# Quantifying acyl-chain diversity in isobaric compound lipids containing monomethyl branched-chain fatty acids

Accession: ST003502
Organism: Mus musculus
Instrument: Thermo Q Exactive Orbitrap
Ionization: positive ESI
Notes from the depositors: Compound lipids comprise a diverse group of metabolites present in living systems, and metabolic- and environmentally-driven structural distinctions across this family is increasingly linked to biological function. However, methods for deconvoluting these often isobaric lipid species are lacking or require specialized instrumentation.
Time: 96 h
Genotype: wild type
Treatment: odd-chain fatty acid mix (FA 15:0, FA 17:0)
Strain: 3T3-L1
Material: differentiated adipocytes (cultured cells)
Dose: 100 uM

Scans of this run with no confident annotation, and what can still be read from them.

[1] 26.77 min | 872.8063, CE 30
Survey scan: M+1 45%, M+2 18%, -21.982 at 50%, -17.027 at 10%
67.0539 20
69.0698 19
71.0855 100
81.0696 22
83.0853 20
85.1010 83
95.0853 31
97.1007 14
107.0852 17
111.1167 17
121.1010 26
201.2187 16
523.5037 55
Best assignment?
Best ion formula, uncertain: C56H106NO5+. This ion alone may not settle the call. Estimated probability 0.73.
Peak assignments: 67.0539 = C5H7+; 69.0698 = C5H9+; 71.0855 = C5H11+; 81.0696 = C6H9+; 83.0853 = C6H11+; 85.1010 = C6H13+; 95.0853 = C7H11+; 97.1007 = C7H13+; 107.0852 = C8H11+; 111.1167 = C8H15+; 121.1010 = C9H13+

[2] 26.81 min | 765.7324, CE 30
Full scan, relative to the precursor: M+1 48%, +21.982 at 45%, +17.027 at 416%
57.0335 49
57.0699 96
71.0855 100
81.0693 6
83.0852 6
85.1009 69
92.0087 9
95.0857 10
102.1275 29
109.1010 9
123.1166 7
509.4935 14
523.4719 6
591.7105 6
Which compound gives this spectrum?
Best ion formula, uncertain: C49H97O5+.
Peak assignments: 57.0335 = C3H5O+; 57.0699 = C4H9+; 71.0855 = C5H11+; 81.0693 = C6H9+; 83.0852 = C6H11+; 85.1009 = C6H13+; 95.0857 = C7H11+; 109.1010 = C8H13+; 123.1166 = C9H15+; 523.4719 = C33H63O4+

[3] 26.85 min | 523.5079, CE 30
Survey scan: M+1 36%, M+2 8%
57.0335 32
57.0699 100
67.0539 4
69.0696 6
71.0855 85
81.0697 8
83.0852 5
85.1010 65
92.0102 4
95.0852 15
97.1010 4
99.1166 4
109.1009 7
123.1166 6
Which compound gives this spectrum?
Best ion formula, uncertain: C34H67O3+. Estimated probability 0.62.
Peak assignments: 57.0335 = C3H5O+; 57.0699 = C4H9+; 69.0696 = C5H9+; 71.0855 = C5H11+; 81.0697 = C6H9+; 83.0852 = C6H11+; 85.1010 = C6H13+; 95.0852 = C7H11+; 99.1166 = C7H15+; 109.1009 = C8H13+; 123.1166 = C9H15+

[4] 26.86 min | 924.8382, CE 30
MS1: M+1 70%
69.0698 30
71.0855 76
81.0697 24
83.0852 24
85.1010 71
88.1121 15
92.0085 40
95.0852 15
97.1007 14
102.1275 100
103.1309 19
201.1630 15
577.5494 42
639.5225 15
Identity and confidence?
Low-mass fragments fit 102.1275 C6H16N+, 97.1007 C7H13+, 95.0852 C7H11+, 88.1121 C5H14N+, 85.1010 C6H13+, 83.0852 C6H11+, 81.0697 C6H9+, 71.0855 C5H11+, 69.0698 C5H9+.

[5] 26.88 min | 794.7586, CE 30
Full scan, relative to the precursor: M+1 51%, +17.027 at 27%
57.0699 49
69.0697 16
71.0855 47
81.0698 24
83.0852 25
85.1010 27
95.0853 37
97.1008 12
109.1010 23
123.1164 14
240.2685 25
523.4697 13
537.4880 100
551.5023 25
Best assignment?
Best ion formula, uncertain: C50H100NO5+. Estimated probability 0.86.
Peak assignments: 57.0699 = C4H9+; 69.0697 = C5H9+; 71.0855 = C5H11+; 81.0698 = C6H9+; 83.0852 = C6H11+; 85.1010 = C6H13+; 95.0853 = C7H11+; 97.1008 = C7H13+; 109.1010 = C8H13+; 123.1164 = C9H15+; 240.2685 = C16H34N+; 523.4697 = C33H63O4+; 537.4880 = C34H65O4+; 551.5023 = C35H67O4+

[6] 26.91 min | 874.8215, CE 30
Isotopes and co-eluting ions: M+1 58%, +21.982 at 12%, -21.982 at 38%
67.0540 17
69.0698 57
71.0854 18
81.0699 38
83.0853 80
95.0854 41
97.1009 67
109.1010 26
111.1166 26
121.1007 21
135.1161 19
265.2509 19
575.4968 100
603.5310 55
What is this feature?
Best ion formula, uncertain: C56H108NO5+. This ion alone may not settle the call. Estimated probability 0.78.
Peak assignments: 67.0540 = C5H7+; 69.0698 = C5H9+; 71.0854 = C5H11+; 81.0699 = C6H9+; 83.0853 = C6H11+; 95.0854 = C7H11+; 97.1009 = C7H13+; 109.1010 = C8H13+; 111.1166 = C8H15+; 121.1007 = C9H13+; 135.1161 = C10H15+

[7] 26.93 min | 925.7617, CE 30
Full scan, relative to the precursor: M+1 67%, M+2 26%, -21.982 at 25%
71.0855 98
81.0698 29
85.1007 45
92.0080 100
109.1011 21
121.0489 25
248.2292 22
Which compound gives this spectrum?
Ion formula C57H106KO6+; adduct and structure open. Likely class: Glycerolipids. This ion alone may not settle the call. Estimated probability 0.93.
Peak assignments: 71.0855 = C5H11+; 81.0698 = C6H9+; 85.1007 = C6H13+; 109.1011 = C8H13+; 121.0489 = C4H9O4+

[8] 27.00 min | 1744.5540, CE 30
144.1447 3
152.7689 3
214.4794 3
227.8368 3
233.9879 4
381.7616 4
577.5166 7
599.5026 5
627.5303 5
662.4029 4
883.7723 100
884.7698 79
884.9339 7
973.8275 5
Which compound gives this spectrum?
Best ion formula, uncertain: C110H208NaO12+. This ion alone may not settle the call. Much of the strong signal is not assigned to this ion.

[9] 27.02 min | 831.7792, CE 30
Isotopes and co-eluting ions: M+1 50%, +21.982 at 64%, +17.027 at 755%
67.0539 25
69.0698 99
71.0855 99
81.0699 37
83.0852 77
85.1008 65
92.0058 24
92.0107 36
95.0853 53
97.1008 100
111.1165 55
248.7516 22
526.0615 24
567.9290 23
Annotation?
Best ion formula, uncertain: C54H103O5+.
Peak assignments: 67.0539 = C5H7+; 69.0698 = C5H9+; 71.0855 = C5H11+; 81.0699 = C6H9+; 83.0852 = C6H11+; 85.1008 = C6H13+; 95.0853 = C7H11+; 97.1008 = C7H13+; 111.1165 = C8H15+

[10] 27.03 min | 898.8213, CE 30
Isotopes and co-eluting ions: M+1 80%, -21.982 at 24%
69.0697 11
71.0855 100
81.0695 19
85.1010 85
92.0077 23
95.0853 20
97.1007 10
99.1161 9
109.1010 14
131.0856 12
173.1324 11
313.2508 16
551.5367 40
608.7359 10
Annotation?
Best ion formula, uncertain: C58H108NO5+. This ion alone may not settle the call. Estimated probability 0.85.
Peak assignments: 69.0697 = C5H9+; 71.0855 = C5H11+; 81.0695 = C6H9+; 85.1010 = C6H13+; 95.0853 = C7H11+; 97.1007 = C7H13+; 99.1161 = C7H15+; 109.1010 = C8H13+; 131.0856 = C10H11+; 173.1324 = C13H17+; 313.2508 = C22H33O+; 551.5367 = C36H71O3+

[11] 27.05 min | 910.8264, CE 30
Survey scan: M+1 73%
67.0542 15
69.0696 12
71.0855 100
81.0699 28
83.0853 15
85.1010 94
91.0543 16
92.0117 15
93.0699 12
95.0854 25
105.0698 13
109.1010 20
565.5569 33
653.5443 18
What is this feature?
Best ion formula, uncertain: C59H108NO5+. Estimated probability 0.65.
Peak assignments: 67.0542 = C5H7+; 69.0696 = C5H9+; 71.0855 = C5H11+; 81.0699 = C6H9+; 83.0853 = C6H11+; 85.1010 = C6H13+; 91.0543 = C7H7+; 93.0699 = C7H9+; 95.0854 = C7H11+; 105.0698 = C8H9+; 109.1010 = C8H13+; 565.5569 = C40H71N+•

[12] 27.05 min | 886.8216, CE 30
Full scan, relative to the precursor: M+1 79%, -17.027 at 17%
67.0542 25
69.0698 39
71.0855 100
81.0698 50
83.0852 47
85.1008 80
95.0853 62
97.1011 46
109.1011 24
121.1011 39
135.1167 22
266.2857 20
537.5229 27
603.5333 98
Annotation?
Best ion formula, uncertain: C57H108NO5+.
Peak assignments: 67.0542 = C5H7+; 69.0698 = C5H9+; 71.0855 = C5H11+; 81.0698 = C6H9+; 83.0852 = C6H11+; 85.1008 = C6H13+; 95.0853 = C7H11+; 97.1011 = C7H13+; 109.1011 = C8H13+; 121.1011 = C9H13+; 135.1167 = C10H15+; 537.5229 = C35H69O3+; 603.5333 = C39H71O4+

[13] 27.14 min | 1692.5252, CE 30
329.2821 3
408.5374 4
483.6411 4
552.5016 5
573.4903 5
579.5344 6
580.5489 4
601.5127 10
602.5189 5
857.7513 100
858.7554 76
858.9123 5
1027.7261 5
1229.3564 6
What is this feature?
Ion formula C106H204NaO12+; adduct and structure open. This ion alone may not settle the call. Much of the strong signal is not assigned to this ion.

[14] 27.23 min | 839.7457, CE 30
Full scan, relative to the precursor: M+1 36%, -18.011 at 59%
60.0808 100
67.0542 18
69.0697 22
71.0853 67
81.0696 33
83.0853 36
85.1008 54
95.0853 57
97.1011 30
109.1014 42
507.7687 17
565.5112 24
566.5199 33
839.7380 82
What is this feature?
Low-mass fragments fit 109.1014 C8H13+, 97.1011 C7H13+, 95.0853 C7H11+, 85.1008 C6H13+, 83.0853 C6H11+, 81.0696 C6H9+, 71.0853 C5H11+, 69.0697 C5H9+, 67.0542 C5H7+, 60.0808 C3H10N+.

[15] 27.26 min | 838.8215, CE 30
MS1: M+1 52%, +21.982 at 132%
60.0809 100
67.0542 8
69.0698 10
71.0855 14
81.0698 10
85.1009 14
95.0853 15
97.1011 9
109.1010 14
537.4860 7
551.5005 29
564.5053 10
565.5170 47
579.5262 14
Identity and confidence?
Best ion formula, uncertain: C53H108NO5+. Likely class: Glycerolipids. Estimated probability 0.78.
Peak assignments: 67.0542 = C5H7+; 69.0698 = C5H9+; 71.0855 = C5H11+; 81.0698 = C6H9+; 85.1009 = C6H13+; 95.0853 = C7H11+; 97.1011 = C7H13+; 109.1010 = C8H13+

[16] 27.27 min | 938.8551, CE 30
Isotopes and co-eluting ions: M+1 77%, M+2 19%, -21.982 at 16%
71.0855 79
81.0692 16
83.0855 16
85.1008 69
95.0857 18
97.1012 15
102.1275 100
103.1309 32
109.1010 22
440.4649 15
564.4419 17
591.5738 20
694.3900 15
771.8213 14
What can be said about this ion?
Low-mass fragments fit 109.1010 C8H13+, 102.1275 C6H16N+, 97.1012 C7H13+, 95.0857 C7H11+, 85.1008 C6H13+, 83.0855 C6H11+, 81.0692 C6H9+, 71.0855 C5H11+.

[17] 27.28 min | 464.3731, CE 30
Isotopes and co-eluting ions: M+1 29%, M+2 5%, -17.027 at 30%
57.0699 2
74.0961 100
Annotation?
Best ion formula, uncertain: C28H50NO4+. Estimated probability 0.78.
Peak assignments: 74.0961 = C4H12N+

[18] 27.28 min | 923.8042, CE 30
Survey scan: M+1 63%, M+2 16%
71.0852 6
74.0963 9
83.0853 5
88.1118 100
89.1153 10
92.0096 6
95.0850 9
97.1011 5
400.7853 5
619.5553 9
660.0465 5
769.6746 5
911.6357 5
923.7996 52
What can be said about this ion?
Ion formula C58H108NaO6+; adduct and structure open. This ion alone may not settle the call. Much of the strong signal is not assigned to this ion.

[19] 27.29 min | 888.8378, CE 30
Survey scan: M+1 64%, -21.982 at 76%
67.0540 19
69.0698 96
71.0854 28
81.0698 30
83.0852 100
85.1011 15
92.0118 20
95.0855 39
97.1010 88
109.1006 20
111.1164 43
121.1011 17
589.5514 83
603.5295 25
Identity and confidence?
Best ion formula, uncertain: C57H110NO5+.
Peak assignments: 67.0540 = C5H7+; 69.0698 = C5H9+; 71.0854 = C5H11+; 81.0698 = C6H9+; 83.0852 = C6H11+; 85.1011 = C6H13+; 95.0855 = C7H11+; 97.1010 = C7H13+; 109.1006 = C8H13+; 111.1164 = C8H15+; 121.1011 = C9H13+

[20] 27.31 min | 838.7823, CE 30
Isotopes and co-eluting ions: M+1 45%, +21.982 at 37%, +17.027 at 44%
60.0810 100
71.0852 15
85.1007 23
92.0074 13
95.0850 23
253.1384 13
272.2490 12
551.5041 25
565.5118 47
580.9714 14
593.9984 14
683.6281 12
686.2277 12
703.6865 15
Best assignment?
Ion formula C52H104NO6+; adduct and structure open. A better scan would help confirm this.

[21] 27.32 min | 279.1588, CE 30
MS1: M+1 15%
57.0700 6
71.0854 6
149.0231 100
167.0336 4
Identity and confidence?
Tentatively MEHP, CCCCC(CC)COC(=O)c1ccccc1C(=O)O (C16H22O4, [M+H]+). Likely class: Benzene and substituted derivatives. Estimated probability 0.67.
Peak assignments: 57.0700 = C4H9+; 71.0854 = C5H11+; 149.0231 = C8H5O3+; 167.0336 = C8H7O4+
Candidates for C16H22O4 [M+H]+, with the chance of each: MEHP, CCCCC(CC)COC(=O)c1ccccc1C(=O)O 0.67; Octyl hydrogen phthalate, CCCCCCCCOC(=O)c1ccccc1C(=O)O 0.04; not listed 0.29

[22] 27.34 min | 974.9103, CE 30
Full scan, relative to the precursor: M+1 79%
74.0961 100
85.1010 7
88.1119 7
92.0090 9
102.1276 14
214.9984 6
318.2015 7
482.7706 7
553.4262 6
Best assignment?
Best ion formula, uncertain: C62H120NO6+. Estimated probability 0.72.
Peak assignments: 85.1010 = C6H13+

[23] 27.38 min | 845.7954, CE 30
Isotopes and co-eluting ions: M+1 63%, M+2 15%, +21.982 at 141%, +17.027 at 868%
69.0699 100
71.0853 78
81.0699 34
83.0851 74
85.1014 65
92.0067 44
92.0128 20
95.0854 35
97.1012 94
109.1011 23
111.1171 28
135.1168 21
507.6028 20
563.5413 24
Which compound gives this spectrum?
Best ion formula, uncertain: C55H105O5+. Estimated probability 0.71.
Peak assignments: 69.0699 = C5H9+; 71.0853 = C5H11+; 81.0699 = C6H9+; 83.0851 = C6H11+; 85.1014 = C6H13+; 95.0854 = C7H11+; 97.1012 = C7H13+; 109.1011 = C8H13+; 111.1171 = C8H15+; 135.1168 = C10H15+

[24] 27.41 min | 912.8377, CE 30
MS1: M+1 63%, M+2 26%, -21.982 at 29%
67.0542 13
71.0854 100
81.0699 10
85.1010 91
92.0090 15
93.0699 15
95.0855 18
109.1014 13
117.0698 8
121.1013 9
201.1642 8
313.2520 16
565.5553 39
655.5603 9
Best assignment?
Best ion formula, uncertain: C59H110NO5+. Estimated probability 0.50.
Peak assignments: 67.0542 = C5H7+; 71.0854 = C5H11+; 81.0699 = C6H9+; 85.1010 = C6H13+; 93.0699 = C7H9+; 95.0855 = C7H11+; 109.1014 = C8H13+; 117.0698 = C9H9+; 121.1013 = C9H13+; 201.1642 = C15H21+; 313.2520 = C22H33O+; 565.5553 = C37H73O3+

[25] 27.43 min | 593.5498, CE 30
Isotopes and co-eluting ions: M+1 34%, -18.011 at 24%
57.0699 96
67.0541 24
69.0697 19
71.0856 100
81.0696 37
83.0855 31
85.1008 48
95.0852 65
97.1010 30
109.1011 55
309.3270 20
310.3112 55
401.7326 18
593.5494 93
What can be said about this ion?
Best ion formula, uncertain: C38H73O4+.
Peak assignments: 57.0699 = C4H9+; 67.0541 = C5H7+; 69.0697 = C5H9+; 71.0856 = C5H11+; 81.0696 = C6H9+; 83.0855 = C6H11+; 85.1008 = C6H13+; 95.0852 = C7H11+; 97.1010 = C7H13+; 109.1011 = C8H13+; 593.5494 = C38H73O4+ precursor

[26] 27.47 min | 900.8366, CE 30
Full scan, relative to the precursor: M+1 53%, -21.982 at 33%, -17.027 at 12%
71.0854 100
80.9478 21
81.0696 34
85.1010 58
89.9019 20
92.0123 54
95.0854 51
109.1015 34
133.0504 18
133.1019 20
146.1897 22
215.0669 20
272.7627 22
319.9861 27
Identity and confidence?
Best ion formula, uncertain: C56H111NNaO5+. This ion alone may not settle the call. Estimated probability 0.77.
Peak assignments: 71.0854 = C5H11+; 81.0696 = C6H9+; 85.1010 = C6H13+; 95.0854 = C7H11+; 109.1015 = C8H13+

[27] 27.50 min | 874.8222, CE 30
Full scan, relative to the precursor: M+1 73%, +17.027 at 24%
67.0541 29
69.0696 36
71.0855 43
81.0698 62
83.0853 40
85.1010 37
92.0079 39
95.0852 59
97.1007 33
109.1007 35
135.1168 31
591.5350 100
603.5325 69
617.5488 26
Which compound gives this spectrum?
Best ion formula, uncertain: C56H108NO5+. Estimated probability 0.81.
Peak assignments: 67.0541 = C5H7+; 69.0696 = C5H9+; 71.0855 = C5H11+; 81.0698 = C6H9+; 83.0853 = C6H11+; 85.1010 = C6H13+; 95.0852 = C7H11+; 97.1007 = C7H13+; 109.1007 = C8H13+; 135.1168 = C10H15+; 591.5350 = C38H71O4+; 603.5325 = C39H71O4+; 617.5488 = C40H73O4+

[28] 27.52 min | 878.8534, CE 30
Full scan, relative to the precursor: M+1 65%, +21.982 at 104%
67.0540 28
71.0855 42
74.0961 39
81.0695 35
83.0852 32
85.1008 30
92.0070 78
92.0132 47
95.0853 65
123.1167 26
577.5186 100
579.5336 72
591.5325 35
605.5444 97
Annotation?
Best ion formula, uncertain: C56H112NO5+. Much of the strong signal is not assigned to this ion.

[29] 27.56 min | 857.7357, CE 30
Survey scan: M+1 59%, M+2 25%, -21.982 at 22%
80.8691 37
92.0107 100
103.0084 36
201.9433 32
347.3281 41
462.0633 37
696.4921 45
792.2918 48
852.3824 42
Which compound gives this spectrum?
Ion formula C53H102KO5+; adduct and structure open. This ion alone may not settle the call. Much of the strong signal is not assigned to this ion.
